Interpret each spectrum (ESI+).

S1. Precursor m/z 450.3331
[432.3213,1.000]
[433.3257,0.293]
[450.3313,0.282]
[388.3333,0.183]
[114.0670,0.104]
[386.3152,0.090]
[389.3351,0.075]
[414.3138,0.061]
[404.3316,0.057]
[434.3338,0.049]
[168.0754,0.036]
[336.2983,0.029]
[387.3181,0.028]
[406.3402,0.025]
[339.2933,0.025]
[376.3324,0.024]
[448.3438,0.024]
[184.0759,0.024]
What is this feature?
Ion C25H44N3O4+, likely [M+H]+ of C25H43N3O4; structure open. It comes off at 462 s.
Annotated peaks: 450.3313 C25H44N3O4+ precursor | 432.3213 C25H42N3O3+ (loss of H2O) | 414.3138 C25H40N3O2+ (loss of 2 H2O) | 388.3333 C24H42N3O+ (loss of CH2O3) | 386.3152 C24H40N3O+ (loss of CH2O2 + H2O) | 114.0670 C4H8N3O+

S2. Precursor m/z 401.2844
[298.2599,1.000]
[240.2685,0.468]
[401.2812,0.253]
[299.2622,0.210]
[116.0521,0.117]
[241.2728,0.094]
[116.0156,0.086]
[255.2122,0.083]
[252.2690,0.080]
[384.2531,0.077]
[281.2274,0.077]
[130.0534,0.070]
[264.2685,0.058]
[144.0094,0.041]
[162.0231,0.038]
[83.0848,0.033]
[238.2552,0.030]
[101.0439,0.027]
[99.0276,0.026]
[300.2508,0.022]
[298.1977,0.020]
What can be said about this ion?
Ion C21H41N2O3S+, likely [M+H]+ of C21H40N2O3S; structure open. It comes off at 500 s.
Structure candidates for C21H40N2O3S [M+H]+, most likely first: CCCCCCCCCCCCCCCC1NC(C(=O)NCC(=O)O)CS1 (in silico) 0.18 | other 0.82
Annotated peaks: 401.2812 C21H41N2O3S+ precursor | 264.2685 C18H34N+ (loss of C3H7NO3S) | 252.2690 C17H34N+ (loss of C4H7NO3S) | 240.2685 C16H34N+ (loss of C5H7NO3S) | 116.0521 C5H10NS+ | 116.0156 C4H6NOS+

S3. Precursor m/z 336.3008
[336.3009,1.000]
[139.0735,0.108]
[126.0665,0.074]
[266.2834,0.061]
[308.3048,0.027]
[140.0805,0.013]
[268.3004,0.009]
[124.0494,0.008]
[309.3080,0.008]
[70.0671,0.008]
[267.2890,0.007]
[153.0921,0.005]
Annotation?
Ion C20H38N3O+, likely [M+H]+ of C20H37N3O; structure open. It comes off at 463 s.
Annotated peaks: 336.3009 C20H38N3O+ precursor | 308.3048 C19H38N3+ (loss of CO) | 268.3004 C18H38N+ (loss of C2N2O) | 266.2834 C18H36N+ (loss of C2H2N2O) | 139.0735 C6H9N3O+• | 126.0665 C5H8N3O+

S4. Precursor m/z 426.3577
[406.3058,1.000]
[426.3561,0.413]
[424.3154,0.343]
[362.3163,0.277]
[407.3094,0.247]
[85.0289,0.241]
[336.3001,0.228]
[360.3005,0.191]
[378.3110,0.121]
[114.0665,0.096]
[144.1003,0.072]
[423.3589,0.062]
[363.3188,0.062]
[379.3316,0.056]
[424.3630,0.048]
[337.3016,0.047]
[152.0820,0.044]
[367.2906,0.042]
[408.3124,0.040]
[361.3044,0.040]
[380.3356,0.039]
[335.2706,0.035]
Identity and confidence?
Ion formula C25H48NO4+; adduct and structure open. Some main peaks are unassigned, so the spectrum may be mixed. It comes off at 458 s.

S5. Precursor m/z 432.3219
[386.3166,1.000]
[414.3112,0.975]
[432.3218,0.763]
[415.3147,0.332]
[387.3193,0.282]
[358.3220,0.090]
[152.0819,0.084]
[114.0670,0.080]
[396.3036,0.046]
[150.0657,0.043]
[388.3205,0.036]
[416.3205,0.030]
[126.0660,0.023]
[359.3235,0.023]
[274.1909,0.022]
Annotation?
Ion formula probably C25H42N3O3+. It comes off at 469 s.
Annotated peaks: 414.3112 C25H40N3O2+ (loss of H2O) | 386.3166 C24H40N3O+ (loss of CH2O2) | 358.3220 C23H40N3+ (loss of C2H2O3) | 152.0819 C7H10N3O+ | 150.0657 C7H8N3O+ | 114.0670 C4H8N3O+

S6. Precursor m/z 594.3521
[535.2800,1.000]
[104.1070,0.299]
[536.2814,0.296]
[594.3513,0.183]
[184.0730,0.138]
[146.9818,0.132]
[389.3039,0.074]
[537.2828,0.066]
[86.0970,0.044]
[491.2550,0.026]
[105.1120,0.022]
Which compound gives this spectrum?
A weak lead: LPC 22:4, C30H54NO7P, [M+Na]+. It comes off at 438 s.
Annotated peaks: 594.3513 C30H54NNaO7P+ precursor | 535.2800 C27H45NaO7P+ (loss of C3H9N) | 146.9818 C2H5NaO4P+ | 104.1070 C5H14NO+ | 86.0970 C5H12N+

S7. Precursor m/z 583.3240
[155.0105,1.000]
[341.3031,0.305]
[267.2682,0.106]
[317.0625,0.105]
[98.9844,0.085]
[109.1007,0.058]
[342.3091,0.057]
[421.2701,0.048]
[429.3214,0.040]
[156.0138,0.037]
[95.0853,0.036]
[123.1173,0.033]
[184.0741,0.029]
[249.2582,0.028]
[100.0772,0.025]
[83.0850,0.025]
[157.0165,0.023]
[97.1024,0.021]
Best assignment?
Probably LPI 18:0, C27H53O12P, as [M+H-H2O]+. It comes off at 443 s.
Annotated peaks: 421.2701 C21H42O6P+ (loss of C6H10O5) | 341.3031 C21H41O3+ | 317.0625 C9H18O10P+ | 267.2682 C18H35O+ | 155.0105 C3H8O5P+ | 109.1007 C8H13+ | 98.9844 H4O4P+

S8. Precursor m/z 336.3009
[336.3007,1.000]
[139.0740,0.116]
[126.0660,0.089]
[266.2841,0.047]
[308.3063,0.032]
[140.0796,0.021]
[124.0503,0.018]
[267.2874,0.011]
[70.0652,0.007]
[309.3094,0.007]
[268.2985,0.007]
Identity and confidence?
Ion C20H38N3O+, likely [M+H]+ of C20H37N3O; structure open. It comes off at 464 s.
Annotated peaks: 336.3007 C20H38N3O+ precursor | 308.3063 C19H38N3+ (loss of CO) | 268.2985 C18H38N+ (loss of C2N2O) | 266.2841 C18H36N+ (loss of C2H2N2O) | 139.0740 C6H9N3O+• | 126.0660 C5H8N3O+ | 124.0503 C5H6N3O+ | 70.0652 C4H8N+

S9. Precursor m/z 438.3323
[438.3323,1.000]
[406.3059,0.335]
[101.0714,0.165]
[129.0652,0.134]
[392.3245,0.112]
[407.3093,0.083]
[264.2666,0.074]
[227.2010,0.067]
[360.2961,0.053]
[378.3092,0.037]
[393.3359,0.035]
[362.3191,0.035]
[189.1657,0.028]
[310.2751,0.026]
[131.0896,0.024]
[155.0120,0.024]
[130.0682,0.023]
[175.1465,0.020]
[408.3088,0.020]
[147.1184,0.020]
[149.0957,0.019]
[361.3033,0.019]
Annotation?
Neutral losses: CH4O to 406.3059. Candidate ion formulas, none certain: C24H44N3O4+ 0.68. If right, neutral C24H43N3O4, [M+H]+. Under C24H44N3O4+: fragment formulas: 406.3059 C23H40N3O3+, 310.2751 C19H36NO2+, 227.2010 C14H27O2+, 149.0957 C10H13O+, 129.0652 C5H9N2O2+, 101.0714 C4H9N2O+. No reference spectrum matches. It comes off at 445 s.

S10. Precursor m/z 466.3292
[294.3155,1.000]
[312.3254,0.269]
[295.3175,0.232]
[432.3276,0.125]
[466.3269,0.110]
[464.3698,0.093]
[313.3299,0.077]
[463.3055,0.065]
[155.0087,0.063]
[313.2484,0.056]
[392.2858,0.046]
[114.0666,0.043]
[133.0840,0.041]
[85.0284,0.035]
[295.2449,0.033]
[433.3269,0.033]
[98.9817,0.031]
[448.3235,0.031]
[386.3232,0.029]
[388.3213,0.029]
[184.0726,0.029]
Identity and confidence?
Candidate ion formulas, none certain: C30H44NO3+ 0.11. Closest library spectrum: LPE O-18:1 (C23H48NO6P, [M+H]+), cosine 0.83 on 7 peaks; too weak to name it. It comes off at 467 s.

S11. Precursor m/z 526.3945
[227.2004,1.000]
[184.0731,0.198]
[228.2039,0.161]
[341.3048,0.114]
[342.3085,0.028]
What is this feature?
Likely CCCCCCCCCCCC(=O)OCCOCCOCCOCCOCCOCCOCCO or a close isomer (C26H52O9, [M+NH4]+). It comes off at 450 s.
Structure candidates for C26H52O9 [M+NH4]+, most likely first: CCCCCCCCCCCC(=O)OCCOCCOCCOCCOCCOCCOCCO 0.71 | other 0.29
Annotated peaks: 227.2004 C14H27O2+ | 184.0731 C9H12O4+•

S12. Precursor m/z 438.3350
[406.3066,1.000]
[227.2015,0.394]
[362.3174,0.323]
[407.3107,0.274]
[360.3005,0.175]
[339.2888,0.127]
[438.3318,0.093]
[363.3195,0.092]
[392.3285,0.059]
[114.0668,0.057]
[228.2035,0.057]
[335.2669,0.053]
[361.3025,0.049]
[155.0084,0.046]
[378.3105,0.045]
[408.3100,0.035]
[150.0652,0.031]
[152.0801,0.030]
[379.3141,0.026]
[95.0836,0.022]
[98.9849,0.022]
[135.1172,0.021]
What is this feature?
Candidate ion formulas, none certain: C24H44N3O4+ 0.24. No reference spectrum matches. It comes off at 453 s.

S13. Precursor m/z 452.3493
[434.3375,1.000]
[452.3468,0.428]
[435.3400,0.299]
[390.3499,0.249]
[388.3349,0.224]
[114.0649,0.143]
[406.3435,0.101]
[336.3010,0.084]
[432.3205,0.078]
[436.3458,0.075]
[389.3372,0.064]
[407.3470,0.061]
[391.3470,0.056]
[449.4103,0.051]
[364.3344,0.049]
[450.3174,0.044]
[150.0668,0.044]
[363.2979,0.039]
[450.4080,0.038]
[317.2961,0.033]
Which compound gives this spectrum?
Ion C25H46N3O4+, likely [M+H]+ of C25H45N3O4; structure open. It comes off at 506 s.
Annotated peaks: 452.3468 C25H46N3O4+ precursor | 434.3375 C25H44N3O3+ (loss of H2O) | 406.3435 C24H44N3O2+ (loss of CH2O2) | 390.3499 C24H44N3O+ (loss of CH2O3) | 336.3010 C20H38N3O+ (loss of C5H8O3) | 150.0668 C7H8N3O+

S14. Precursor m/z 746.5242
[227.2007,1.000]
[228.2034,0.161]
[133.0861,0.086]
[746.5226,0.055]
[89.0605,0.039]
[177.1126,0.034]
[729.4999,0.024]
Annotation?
Likely CCCCCCCCCCCC(=O)OCCOCCOCCOCCOCCOCCOCCOCCOCCOCCOCCOCCO or a close isomer (C36H72O14, [M+NH4]+). It comes off at 449 s.
Structure candidates for C36H72O14 [M+NH4]+, most likely first: CCCCCCCCCCCC(=O)OCCOCCOCCOCCOCCOCCOCCOCCOCCOCCOCCOCCO 0.72 | other 0.28
Annotated peaks: 746.5226 C36H76NO14+ precursor | 227.2007 C14H27O2+ | 133.0861 C6H13O3+

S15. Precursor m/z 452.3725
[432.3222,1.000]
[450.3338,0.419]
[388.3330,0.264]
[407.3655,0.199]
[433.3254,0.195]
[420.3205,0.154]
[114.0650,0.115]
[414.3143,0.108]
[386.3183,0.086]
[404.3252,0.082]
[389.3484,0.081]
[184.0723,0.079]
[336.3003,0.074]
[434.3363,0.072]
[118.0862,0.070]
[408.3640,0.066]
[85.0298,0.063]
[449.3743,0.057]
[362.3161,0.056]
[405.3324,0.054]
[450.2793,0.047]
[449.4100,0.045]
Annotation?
Ion formula probably C27H50NO4+. Some main peaks are unassigned, so the spectrum may be mixed. It comes off at 468 s.

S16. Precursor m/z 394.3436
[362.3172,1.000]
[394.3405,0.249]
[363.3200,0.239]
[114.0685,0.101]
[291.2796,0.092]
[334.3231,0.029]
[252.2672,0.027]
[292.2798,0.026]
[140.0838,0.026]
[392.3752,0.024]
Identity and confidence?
Neutral losses: CH4O to 362.3172. Candidate ion formulas, none certain: C23H44N3O2+ 0.13. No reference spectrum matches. It comes off at 481 s.

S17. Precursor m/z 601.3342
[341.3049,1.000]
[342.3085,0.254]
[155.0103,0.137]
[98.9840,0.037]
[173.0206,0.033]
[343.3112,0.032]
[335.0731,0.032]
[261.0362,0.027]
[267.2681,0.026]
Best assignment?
Probably LPI 18:0, C27H53O12P, as [M+H]+. It comes off at 441 s.
Annotated peaks: 341.3049 C21H41O3+ | 155.0103 C3H8O5P+

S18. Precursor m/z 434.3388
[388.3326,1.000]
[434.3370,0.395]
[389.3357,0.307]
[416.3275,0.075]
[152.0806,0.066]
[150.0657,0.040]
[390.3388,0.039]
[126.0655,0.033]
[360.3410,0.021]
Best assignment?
Ion C25H44N3O3+, likely [M+H]+ of C25H43N3O3; structure open. It comes off at 503 s.
Annotated peaks: 434.3370 C25H44N3O3+ precursor | 416.3275 C25H42N3O2+ (loss of H2O) | 388.3326 C24H42N3O+ (loss of CH2O2)

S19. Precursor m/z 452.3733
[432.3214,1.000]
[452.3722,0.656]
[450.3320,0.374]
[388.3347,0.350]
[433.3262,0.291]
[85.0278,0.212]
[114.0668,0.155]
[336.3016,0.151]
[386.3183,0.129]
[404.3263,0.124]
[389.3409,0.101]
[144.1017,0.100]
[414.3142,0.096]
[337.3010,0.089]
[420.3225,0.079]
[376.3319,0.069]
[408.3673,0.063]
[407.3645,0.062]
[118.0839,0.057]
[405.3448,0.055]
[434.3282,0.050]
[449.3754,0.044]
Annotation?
Ion formula probably C27H50NO4+. It comes off at 466 s.

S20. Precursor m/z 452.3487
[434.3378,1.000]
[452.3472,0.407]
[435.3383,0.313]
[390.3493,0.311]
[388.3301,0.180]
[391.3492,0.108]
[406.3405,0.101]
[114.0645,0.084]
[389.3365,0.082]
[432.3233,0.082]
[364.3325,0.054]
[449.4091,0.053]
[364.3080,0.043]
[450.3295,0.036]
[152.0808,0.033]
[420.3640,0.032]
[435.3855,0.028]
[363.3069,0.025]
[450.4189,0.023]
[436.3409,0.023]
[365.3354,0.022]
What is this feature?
Ion C25H46N3O4+, likely [M+H]+ of C25H45N3O4; structure open. It comes off at 504 s.
Annotated peaks: 452.3472 C25H46N3O4+ precursor | 434.3378 C25H44N3O3+ (loss of H2O) | 406.3405 C24H44N3O2+ (loss of CH2O2) | 390.3493 C24H44N3O+ (loss of CH2O3) | 364.3325 C22H42N3O+ (loss of C3H4O3)

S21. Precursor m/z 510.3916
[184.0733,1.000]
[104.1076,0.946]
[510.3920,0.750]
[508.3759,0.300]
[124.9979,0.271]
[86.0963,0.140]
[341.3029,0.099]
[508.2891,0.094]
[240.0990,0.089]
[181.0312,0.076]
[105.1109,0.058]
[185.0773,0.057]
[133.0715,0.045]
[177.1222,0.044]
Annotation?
Probably LPC O-18:0, C26H56NO6P, as [M+H]+. It comes off at 471 s.
Annotated peaks: 510.3920 C26H57NO6P+ precursor | 240.0990 C8H19NO5P+ | 184.0733 C5H15NO4P+ | 104.1076 C5H14NO+ | 86.0963 C5H12N+

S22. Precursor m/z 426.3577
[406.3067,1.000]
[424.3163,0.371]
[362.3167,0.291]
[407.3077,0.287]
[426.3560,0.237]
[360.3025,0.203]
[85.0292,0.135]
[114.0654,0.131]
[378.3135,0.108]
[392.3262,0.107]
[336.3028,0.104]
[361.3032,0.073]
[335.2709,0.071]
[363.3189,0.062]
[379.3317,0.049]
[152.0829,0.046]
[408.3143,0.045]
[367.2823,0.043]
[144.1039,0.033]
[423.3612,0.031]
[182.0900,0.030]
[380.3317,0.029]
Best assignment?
Ion formula C25H48NO4+; adduct and structure open. Some main peaks are unassigned, so the spectrum may be mixed. It comes off at 460 s.

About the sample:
Source given for the study: food metagenome
Mass spectrometer: maXis
Preparation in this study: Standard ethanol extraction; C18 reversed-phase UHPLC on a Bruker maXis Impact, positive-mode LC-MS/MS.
Extract: ethanol
Method: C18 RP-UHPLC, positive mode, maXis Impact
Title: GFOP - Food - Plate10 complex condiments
Tags: Global FoodOmics, GFOP, food, complex, condiment, metabolome
